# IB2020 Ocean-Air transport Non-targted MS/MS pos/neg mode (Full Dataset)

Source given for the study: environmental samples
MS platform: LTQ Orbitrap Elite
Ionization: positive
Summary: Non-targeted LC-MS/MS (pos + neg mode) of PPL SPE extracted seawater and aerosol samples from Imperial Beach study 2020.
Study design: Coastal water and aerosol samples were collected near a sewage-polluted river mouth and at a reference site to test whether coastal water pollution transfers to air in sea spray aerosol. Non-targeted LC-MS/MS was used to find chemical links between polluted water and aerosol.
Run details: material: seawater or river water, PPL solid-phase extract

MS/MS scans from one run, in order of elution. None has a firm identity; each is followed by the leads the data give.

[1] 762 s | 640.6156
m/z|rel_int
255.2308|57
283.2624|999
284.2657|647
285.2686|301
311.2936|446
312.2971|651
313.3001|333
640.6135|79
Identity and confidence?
Ion formula probably C40H80NO4+. What was isolated is the M+2 isotope of that ion.

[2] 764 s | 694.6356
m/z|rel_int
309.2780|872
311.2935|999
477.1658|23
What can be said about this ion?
Ion formula probably C43H84NO5+.

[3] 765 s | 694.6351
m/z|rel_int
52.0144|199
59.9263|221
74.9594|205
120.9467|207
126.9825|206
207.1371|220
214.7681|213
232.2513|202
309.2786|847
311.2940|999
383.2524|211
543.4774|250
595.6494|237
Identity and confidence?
Ion formula probably C43H84NO5+.

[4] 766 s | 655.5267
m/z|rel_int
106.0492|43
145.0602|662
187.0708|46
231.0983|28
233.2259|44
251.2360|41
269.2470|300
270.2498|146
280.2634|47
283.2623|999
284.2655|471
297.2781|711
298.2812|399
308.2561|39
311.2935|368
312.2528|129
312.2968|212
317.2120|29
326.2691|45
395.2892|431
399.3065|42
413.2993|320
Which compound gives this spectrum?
Tentatively CC(C)CCCCCCCCCCCC(=O)OC(CCCCCCCCCCCC(C)C)CC(=O)NCC(=O)NC(CO)C(=O)O or a related isomer (C37H70N2O7, [M+H]+). Class: Carboxylic acids and derivatives.
Chance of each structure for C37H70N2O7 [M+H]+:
  0.29 CC(C)CCCCCCCCCCCC(=O)OC(CCCCCCCCCCCC(C)C)CC(=O)NCC(=O)NC(CO)C(=O)O
  0.06 NAGlySer 15:0/17:0, CCCCCCCCCCCCCCC(=O)OC(CCCCCCCC)CCCCCCCC(=O)NCC(=O)NC(CO)C(=O)O
  0.65 other

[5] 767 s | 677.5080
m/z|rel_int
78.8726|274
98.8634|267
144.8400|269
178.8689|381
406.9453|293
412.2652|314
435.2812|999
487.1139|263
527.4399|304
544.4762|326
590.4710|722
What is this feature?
C37H70N2NaO7+; most likely C37H70N2O7 as [M+Na]+. No structure assigned. Class: Carboxylic acids and derivatives. A better scan would help confirm this.
Chance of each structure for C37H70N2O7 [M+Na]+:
  0.43 CC(C)CCCCCCCCCCCC(=O)OC(CCCCCCCCCCCC(C)C)CC(=O)NCC(=O)NC(CO)C(=O)O
  0.06 NAGlySer 15:0/17:0, CCCCCCCCCCCCCCC(=O)OC(CCCCCCCC)CCCCCCCC(=O)NCC(=O)NC(CO)C(=O)O
  0.04 CCCC(C)CCCCCCCCCC(CC(=O)NCC(=O)NC(CO)C(=O)O)OC(=O)CCCCCCCCCCCC(C)C
  0.47 other

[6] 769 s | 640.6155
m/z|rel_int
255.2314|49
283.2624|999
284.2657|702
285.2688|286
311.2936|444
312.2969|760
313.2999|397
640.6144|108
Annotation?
Ion formula probably C40H80NO4+. What was isolated is the M+2 isotope of that ion.

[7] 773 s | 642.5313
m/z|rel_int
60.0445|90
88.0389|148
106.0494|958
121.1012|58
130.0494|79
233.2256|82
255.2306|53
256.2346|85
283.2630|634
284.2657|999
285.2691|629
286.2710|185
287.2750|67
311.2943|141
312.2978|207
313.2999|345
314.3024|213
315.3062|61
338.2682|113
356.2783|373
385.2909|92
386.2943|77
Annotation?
Ion formula probably C37H72NO7+. This ion alone may not settle the call.

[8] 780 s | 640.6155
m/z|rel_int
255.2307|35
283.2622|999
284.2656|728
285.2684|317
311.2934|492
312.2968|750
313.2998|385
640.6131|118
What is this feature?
Ion formula probably C40H80NO4+. What was isolated is the M+2 isotope of that ion.

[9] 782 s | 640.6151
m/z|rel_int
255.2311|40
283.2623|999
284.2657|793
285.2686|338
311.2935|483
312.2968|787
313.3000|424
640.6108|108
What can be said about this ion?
Ion formula probably C40H80NO4+. What was isolated is the M+2 isotope of that ion.

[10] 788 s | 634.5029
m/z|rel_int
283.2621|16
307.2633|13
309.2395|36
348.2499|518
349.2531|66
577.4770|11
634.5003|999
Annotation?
Fragments: 348.2499 C19H35NNaO3+, 309.2395 C17H34NaO3+. Tentatively CC(C)CCCCCCCCCCCC(O)CC(=O)OC(CCCCCCCCCCCC(C)C)CC(=O)NCC(=O)O or a related isomer (C36H69NO6, [M+Na]+). Class: Carboxylic acids and derivatives.
Chance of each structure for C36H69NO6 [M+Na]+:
  0.51 CC(C)CCCCCCCCCCCC(O)CC(=O)OC(CCCCCCCCCCCC(C)C)CC(=O)NCC(=O)O
  0.49 other

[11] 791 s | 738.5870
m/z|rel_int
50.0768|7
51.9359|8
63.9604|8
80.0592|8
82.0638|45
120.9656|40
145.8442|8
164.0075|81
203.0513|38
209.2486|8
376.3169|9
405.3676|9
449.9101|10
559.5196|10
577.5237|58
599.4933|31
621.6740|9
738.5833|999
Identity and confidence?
Likely the lipid HexCer 35:0;O2 (C41H81NO8, [M+Na]+). A better scan would help confirm this.

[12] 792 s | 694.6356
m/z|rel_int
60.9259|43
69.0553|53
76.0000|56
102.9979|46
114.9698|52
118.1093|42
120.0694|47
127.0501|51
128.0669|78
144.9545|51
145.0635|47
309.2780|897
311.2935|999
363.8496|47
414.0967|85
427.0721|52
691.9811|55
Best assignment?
Ion formula probably C43H84NO5+.

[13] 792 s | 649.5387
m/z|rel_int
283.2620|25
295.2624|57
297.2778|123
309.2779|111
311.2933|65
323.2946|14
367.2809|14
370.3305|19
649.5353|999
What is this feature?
Tentative formulas, best first: C38H74NaO6+, score 0.19.

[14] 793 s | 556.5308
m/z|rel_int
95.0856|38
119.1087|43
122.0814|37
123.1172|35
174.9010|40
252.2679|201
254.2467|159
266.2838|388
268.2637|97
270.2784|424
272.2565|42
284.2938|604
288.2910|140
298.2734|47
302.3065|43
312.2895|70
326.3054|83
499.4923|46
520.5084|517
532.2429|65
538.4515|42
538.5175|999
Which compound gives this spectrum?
Losses from the precursor: H2O to 538.5175, 2 H2O to 520.5084. C34H70NO4+; most likely C34H69NO4 as [M+H]+. No structure assigned. Class: Sphingolipids.

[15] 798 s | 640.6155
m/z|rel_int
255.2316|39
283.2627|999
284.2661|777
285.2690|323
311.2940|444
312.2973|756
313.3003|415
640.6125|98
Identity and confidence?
Ion formula probably C40H80NO4+. What was isolated is the M+2 isotope of that ion.
